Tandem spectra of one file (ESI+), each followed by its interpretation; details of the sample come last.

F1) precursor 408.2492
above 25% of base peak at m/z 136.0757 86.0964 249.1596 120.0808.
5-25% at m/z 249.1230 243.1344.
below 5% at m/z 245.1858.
[M+H]+ of C21H33N3O5; a weak lead is Tyr-Leu-Ile, CCC(C)C(NC(=O)C(CC(C)C)NC(=O)C(N)Cc1ccc(O)cc1)C(=O)O or something close to it. (p = 0.52). Retention 209 s.
Peak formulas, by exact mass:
  249.1596 = C14H21N2O2+ loss of C7H13NO3
  249.1230 = C13H17N2O3+ loss of C8H17NO2
  245.1858 = C12H25N2O3+ loss of C9H9NO2
  243.1344 = C11H19N2O4+ loss of C10H15NO
  136.0757 = C8H10NO+
  120.0808 = C8H10N+
  86.0964 = C5H12N+

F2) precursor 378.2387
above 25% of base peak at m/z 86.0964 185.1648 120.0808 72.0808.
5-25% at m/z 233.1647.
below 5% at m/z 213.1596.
[M+H]+ of C20H31N3O4; a weak lead is Val-Ile-Phe, CCC(C)C(NC(=O)C(N)C(C)C)C(=O)NC(Cc1ccccc1)C(=O)O or something close to it. (p = 0.52). Retention 211 s.
Candidates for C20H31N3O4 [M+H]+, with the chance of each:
  Val-Leu-Phe, CC(C)CC(NC(=O)C(N)C(C)C)C(=O)NC(Cc1ccccc1)C(=O)O (0.19)
  Val-Ile-Phe, CCC(C)C(NC(=O)C(N)C(C)C)C(=O)NC(Cc1ccccc1)C(=O)O (0.08)
  none of these (0.73)
Peak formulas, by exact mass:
  233.1647 = C14H21N2O+ loss of C6H11NO3
  213.1596 = C11H21N2O2+ loss of C9H11NO2
  185.1648 = C10H21N2O+ loss of C10H11NO3
  120.0808 = C8H10N+
  86.0964 = C5H12N+
  72.0808 = C4H10N+

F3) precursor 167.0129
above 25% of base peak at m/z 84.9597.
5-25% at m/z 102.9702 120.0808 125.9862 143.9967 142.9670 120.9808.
Probably not a sample metabolite as such: calcium adduct ion, CaC5H7N2O2+. (p = 0.86). Retention 213 s.

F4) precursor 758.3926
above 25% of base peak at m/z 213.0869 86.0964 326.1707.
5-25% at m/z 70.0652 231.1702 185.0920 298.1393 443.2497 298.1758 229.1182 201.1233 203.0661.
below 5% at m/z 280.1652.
Ion C33H56N7O13+, likely [M+H]+ of C33H55N7O13; structure open. (p = 0.77). Retention 214 s.
Peak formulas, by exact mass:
  326.1707 = C15H24N3O5+
  298.1758 = C14H24N3O4+
  298.1393 = C13H20N3O5+
  280.1652 = C14H22N3O3+
  231.1702 = C11H23N2O3+
  229.1182 = C10H17N2O4+
  213.0869 = C9H13N2O4+
  203.0661 = C7H11N2O5+
  201.1233 = C9H17N2O3+
  185.0920 = C8H13N2O3+
  86.0964 = C5H12N+
  70.0652 = C4H8N+

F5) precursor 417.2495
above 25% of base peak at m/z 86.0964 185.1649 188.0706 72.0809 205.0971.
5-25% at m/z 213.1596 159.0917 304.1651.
[M+H]+ of C22H32N4O4; a weak lead is CCC(C)C(N)C(=O)NC(C(=O)NC(Cc1c[nH]c2ccccc12)C(=O)O)C(C)C or something close to it. Class: Polypeptides. (p = 0.53). Retention 215 s.
Peak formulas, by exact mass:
  304.1651 = C16H22N3O3+ loss of C6H11NO
  213.1596 = C11H21N2O2+
  205.0971 = C11H13N2O2+
  188.0706 = C11H10NO2+
  185.1649 = C10H21N2O+
  159.0917 = C10H11N2+
  86.0964 = C5H12N+
  72.0809 = C4H10N+

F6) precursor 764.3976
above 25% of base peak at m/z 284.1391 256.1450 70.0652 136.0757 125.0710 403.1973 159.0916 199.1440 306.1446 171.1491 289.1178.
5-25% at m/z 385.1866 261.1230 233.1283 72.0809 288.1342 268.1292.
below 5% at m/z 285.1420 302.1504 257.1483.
Likely CC(C)C(N)C(=O)NC(C(=O)NC(Cc1ccc(O)cc1)C(=O)N1CCCC1C(=O)NC(Cc1c[nH]c2ccccc12)C(=O)NC(C(=O)O)C(C)O)C(C)C or a close isomer (C39H53N7O9, [M+H]+). (p = 0.77). Retention 215 s.
Candidates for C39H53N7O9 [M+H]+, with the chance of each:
  CC(C)C(N)C(=O)NC(C(=O)NC(Cc1ccc(O)cc1)C(=O)N1CCCC1C(=O)NC(Cc1c[nH]c2ccccc12)C(=O)NC(C(=O)O)C(C)O)C(C)C (0.77)
  none of these (0.23)
Peak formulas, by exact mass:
  306.1446 = C15H20N3O4+
  302.1504 = C16H20N3O3+
  289.1178 = C15H17N2O4+
  288.1342 = C15H18N3O3+
  284.1391 = C16H18N3O2+
  268.1292 = C12H18N3O4+
  261.1230 = C14H17N2O3+
  256.1450 = C15H18N3O+
  233.1283 = C13H17N2O2+
  199.1440 = C10H19N2O2+
  171.1491 = C9H19N2O+
  159.0916 = C10H11N2+
  136.0757 = C8H10NO+
  125.0710 = C6H9N2O+
  72.0809 = C4H10N+
  70.0652 = C4H8N+

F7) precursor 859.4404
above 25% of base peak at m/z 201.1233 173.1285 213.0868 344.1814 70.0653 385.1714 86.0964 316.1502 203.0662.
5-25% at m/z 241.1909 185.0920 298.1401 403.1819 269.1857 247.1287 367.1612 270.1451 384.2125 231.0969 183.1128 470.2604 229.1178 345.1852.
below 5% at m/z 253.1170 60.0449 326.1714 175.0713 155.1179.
Ion C37H63N8O15+, likely [M+H]+ of C37H62N8O15; structure open. (p = 0.87). Retention 216 s.
Peak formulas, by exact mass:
  384.2125 = C18H30N3O6+
  367.1612 = C16H23N4O6+
  344.1814 = C15H26N3O6+
  316.1502 = C13H22N3O6+
  270.1451 = C12H20N3O4+
  269.1857 = C14H25N2O3+
  247.1287 = C10H19N2O5+
  241.1909 = C13H25N2O2+
  231.0969 = C9H15N2O5+
  229.1178 = C10H17N2O4+
  213.0868 = C9H13N2O4+
  203.0662 = C7H11N2O5+
  201.1233 = C9H17N2O3+
  185.0920 = C8H13N2O3+
  183.1128 = C9H15N2O2+
  175.0713 = C6H11N2O4+
  173.1285 = C8H17N2O2+
  155.1179 = C8H15N2O+
  86.0964 = C5H12N+
  70.0653 = C4H8N+
  60.0449 = C2H6NO+

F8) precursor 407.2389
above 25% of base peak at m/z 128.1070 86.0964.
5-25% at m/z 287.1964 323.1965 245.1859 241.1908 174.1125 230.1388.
Candidate ion formulas, none certain: C18H35N2O8+ 0.73. If C18H35N2O8+: main product ions: 323.1965 C17H27N2O4+, 287.1964 C14H27N2O4+, 245.1859 C12H25N2O3+, 241.1908 C13H25N2O2+, 230.1388 C11H20NO4+, 174.1125 C8H16NO3+, 128.1070 C7H14NO+, 86.0964 C5H12N+. Retention 218 s.

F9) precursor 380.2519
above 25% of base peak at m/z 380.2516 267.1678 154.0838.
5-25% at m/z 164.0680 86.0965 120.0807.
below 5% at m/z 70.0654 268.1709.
Ion C18H35N3NaO4+, likely [M+Na]+ of C18H35N3O4; structure open. (p = 0.90). Retention 218 s.
Peak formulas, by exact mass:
  380.2516 = C18H35N3NaO4+ (precursor)
  267.1678 = C12H24N2NaO3+ loss of C6H11NO
  164.0680 = C7H11NNaO2+
  154.0838 = C6H13NNaO2+
  120.0807 = C8H10N+
  86.0965 = C5H12N+
  70.0654 = C4H8N+

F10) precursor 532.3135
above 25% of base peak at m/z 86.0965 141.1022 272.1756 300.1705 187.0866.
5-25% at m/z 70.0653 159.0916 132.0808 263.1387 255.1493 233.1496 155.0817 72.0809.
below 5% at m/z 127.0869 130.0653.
Ion C27H42N5O6+, likely [M+H]+ of C27H41N5O6; structure open. (p = 0.82). Retention 219 s.
Candidates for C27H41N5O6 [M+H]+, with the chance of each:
  CC(C)CC(N)C(=O)NC(Cc1c[nH]c2ccccc12)C(=O)NC(C(=O)NC(CC(C)C)C(=O)O)C(C)O (0.06)
  CCC(C)C(NC(=O)C(Cc1c[nH]c2ccccc12)NC(=O)C(N)CC(C)C)C(=O)NC(C(=O)O)C(C)O (in silico) (0.04)
  none of these (0.90)
Peak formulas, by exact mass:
  300.1705 = C17H22N3O2+
  272.1756 = C16H22N3O+
  263.1387 = C14H19N2O3+
  255.1493 = C16H19N2O+
  233.1496 = C10H21N2O4+
  187.0866 = C11H11N2O+
  159.0916 = C10H11N2+
  155.0817 = C7H11N2O2+
  141.1022 = C7H13N2O+
  132.0808 = C9H10N+
  130.0653 = C9H8N+
  127.0869 = C6H11N2O+
  86.0965 = C5H12N+
  72.0809 = C4H10N+
  70.0653 = C4H8N+

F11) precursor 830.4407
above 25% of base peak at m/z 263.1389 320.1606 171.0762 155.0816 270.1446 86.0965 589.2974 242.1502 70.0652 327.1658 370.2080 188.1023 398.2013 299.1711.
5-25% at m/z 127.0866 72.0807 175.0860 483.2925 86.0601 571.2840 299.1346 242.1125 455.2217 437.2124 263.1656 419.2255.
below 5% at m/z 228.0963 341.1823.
Ion C39H60N9O11+, likely [M+H]+ of C39H59N9O11; structure open. (p = 0.85). Retention 219 s.
Peak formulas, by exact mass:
  589.2974 = C28H41N6O8+
  571.2840 = C23H39N8O9+
  419.2255 = C16H31N6O7+
  398.2013 = C16H32NO10+
  320.1606 = C16H22N3O4+
  299.1711 = C13H23N4O4+
  270.1446 = C12H20N3O4+
  263.1389 = C14H19N2O3+
  242.1502 = C11H20N3O3+
  188.1023 = C7H14N3O3+
  175.0860 = C10H11N2O+
  171.0762 = C7H11N2O3+
  155.0816 = C7H11N2O2+
  127.0866 = C6H11N2O+
  86.0965 = C5H12N+
  86.0601 = C4H8NO+
  72.0807 = C4H10N+
  70.0652 = C4H8N+

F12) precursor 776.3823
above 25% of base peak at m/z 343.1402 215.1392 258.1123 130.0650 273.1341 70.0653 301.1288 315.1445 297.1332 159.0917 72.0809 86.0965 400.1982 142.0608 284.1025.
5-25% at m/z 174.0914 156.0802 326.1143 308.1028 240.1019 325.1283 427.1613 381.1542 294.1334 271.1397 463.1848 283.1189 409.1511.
Ion formula probably C36H54N7O12+. (p = 0.52). Retention 220 s.
Peak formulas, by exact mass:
  427.1613 = C21H23N4O6+
  409.1511 = C21H21N4O5+
  400.1982 = C20H26N5O4+
  381.1542 = C19H25O8+
  343.1402 = C17H19N4O4+
  325.1283 = C16H21O7+
  308.1028 = C17H14N3O3+
  297.1332 = C15H21O6+
  294.1334 = C15H20NO5+
  284.1025 = C15H14N3O3+
  283.1189 = C15H15N4O2+
  258.1123 = C15H16NO3+
  240.1019 = C15H14NO2+
  215.1392 = C10H19N2O3+
  174.0914 = C11H12NO+
  159.0917 = C10H11N2+
  156.0802 = C11H10N+
  142.0608 = C5H8N3O2+
  130.0650 = C9H8N+
  86.0965 = C5H12N+
  72.0809 = C4H10N+
  70.0653 = C4H8N+

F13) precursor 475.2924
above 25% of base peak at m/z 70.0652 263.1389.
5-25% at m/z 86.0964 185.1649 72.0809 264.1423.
Ion formula probably C25H39N4O5+. A better scan would help confirm this. (p = 0.64). Retention 220 s.
Candidates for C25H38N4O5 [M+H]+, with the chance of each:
  CCC(C)C(NC(=O)C1CCCN1C(=O)C(Cc1ccccc1)NC(=O)C(N)C(C)C)C(=O)O (in silico) (0.07)
  CC(C)CC(NC(=O)C1CCCN1C(=O)C(Cc1ccccc1)NC(=O)C(N)C(C)C)C(=O)O (in silico) (0.03)
  none of these (0.90)
Peak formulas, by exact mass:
  263.1389 = C14H19N2O3+
  185.1649 = C10H21N2O+
  86.0964 = C5H12N+
  72.0809 = C4H10N+
  70.0652 = C4H8N+

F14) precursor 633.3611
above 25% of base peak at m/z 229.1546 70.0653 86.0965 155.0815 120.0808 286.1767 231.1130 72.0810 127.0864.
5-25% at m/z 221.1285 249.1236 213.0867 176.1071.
Ion formula probably C31H49N6O8+. (p = 0.55). Retention 222 s.
Peak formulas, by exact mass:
  286.1767 = C13H24N3O4+
  249.1236 = C13H17N2O3+
  231.1130 = C13H15N2O2+
  229.1546 = C11H21N2O3+
  221.1285 = C12H17N2O2+
  213.0867 = C9H13N2O4+
  176.1071 = C11H14NO+
  155.0815 = C7H11N2O2+
  127.0864 = C6H11N2O+
  120.0808 = C8H10N+
  86.0965 = C5H12N+
  72.0810 = C4H10N+
  70.0653 = C4H8N+

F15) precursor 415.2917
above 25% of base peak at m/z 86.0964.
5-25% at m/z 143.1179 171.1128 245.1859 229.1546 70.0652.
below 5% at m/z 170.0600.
[M+H]+ of C20H38N4O5; a weak lead is CC(C)CC(NC(=O)C(CC(C)C)NC(=O)C(NC(=O)C(C)N)C(C)C)C(=O)O or something close to it. (p = 0.51). Retention 223 s.
Peak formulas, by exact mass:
  245.1859 = C12H25N2O3+ loss of C8H14N2O2
  229.1546 = C11H21N2O3+ loss of C9H18N2O2
  171.1128 = C8H15N2O2+
  170.0600 = C11H8NO+
  143.1179 = C7H15N2O+
  86.0964 = C5H12N+
  70.0652 = C4H8N+

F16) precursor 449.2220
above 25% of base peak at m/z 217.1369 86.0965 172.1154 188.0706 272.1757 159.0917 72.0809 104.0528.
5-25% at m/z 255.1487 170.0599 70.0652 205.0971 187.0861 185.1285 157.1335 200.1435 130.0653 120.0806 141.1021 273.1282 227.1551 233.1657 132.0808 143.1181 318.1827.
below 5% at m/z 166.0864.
[M+H]+ of C22H32N4O4S; a weak lead is CSCCC(N)C(=O)NC(CC(C)C)C(=O)NC(Cc1c[nH]c2ccccc12)C(=O)O or something close to it. (p = 0.52). Retention 223 s.
Peak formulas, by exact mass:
  273.1282 = C20H17O+ loss of C2H16N4O3S
  272.1757 = C16H22N3O+ loss of C6H11NO3S
  233.1657 = C14H21N2O+
  227.1551 = C15H19N2+
  217.1369 = C10H21N2OS+
  205.0971 = C11H13N2O2+
  200.1435 = C14H18N+
  188.0706 = C11H10NO2+
  187.0861 = C11H11N2O+
  185.1285 = C9H17N2O2+
  172.1154 = C9H18NS+
  166.0864 = C9H12NO2+
  159.0917 = C10H11N2+
  157.1335 = C8H17N2O+
  143.1181 = C7H15N2O+
  141.1021 = C7H13N2O+
  132.0808 = C9H10N+
  130.0653 = C9H8N+
  120.0806 = C8H10N+
  104.0528 = C4H10NS+
  86.0965 = C5H12N+
  72.0809 = C4H10N+
  70.0652 = C4H8N+

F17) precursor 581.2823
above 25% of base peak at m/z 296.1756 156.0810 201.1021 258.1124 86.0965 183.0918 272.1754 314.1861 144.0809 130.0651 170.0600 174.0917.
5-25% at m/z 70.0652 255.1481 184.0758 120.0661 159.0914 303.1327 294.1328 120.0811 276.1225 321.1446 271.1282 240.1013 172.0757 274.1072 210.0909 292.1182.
By mass alone: 159.0914 C10H11N2+, 156.0810 C11H10N+, 144.0809 C10H10N+, 130.0651 C9H8N+, 120.0811 C8H10N+, 86.0965 C5H12N+, 70.0652 C4H8N+. Retention 223 s.

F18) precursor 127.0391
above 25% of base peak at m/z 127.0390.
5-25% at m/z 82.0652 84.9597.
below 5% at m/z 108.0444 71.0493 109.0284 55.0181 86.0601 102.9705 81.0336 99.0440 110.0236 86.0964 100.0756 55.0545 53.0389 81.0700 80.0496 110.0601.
The ion is C6H7O3+. Retention 224 s.

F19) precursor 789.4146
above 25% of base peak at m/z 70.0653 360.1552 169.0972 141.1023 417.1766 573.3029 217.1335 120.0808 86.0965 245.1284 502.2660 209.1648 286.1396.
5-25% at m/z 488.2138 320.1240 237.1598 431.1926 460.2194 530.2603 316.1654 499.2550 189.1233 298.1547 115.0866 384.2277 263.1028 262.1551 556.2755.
Ion formula probably C37H57N8O11+. (p = 0.50). Retention 224 s.
Peak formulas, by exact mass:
  460.2194 = C22H30N5O6+
  384.2277 = C22H30N3O3+
  360.1552 = C18H22N3O5+
  320.1240 = C15H18N3O5+
  316.1654 = C17H22N3O3+
  298.1547 = C17H20N3O2+
  286.1396 = C12H20N3O5+
  263.1028 = C13H15N2O4+
  262.1551 = C14H20N3O2+
  245.1284 = C14H17N2O2+
  237.1598 = C13H21N2O2+
  217.1335 = C13H17N2O+
  209.1648 = C12H21N2O+
  189.1233 = C8H17N2O3+
  169.0972 = C8H13N2O2+
  141.1023 = C7H13N2O+
  120.0808 = C8H10N+
  115.0866 = C5H11N2O+
  86.0965 = C5H12N+
  70.0653 = C4H8N+

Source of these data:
Organism listed for the study: Mammalia
MS platform: Q Exactive
This injection: extract: 50% methanol; material: in vitro digested food; method: LC-MS/MS, Q Exactive, DDA
Title: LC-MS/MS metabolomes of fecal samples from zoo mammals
Tags: Feces
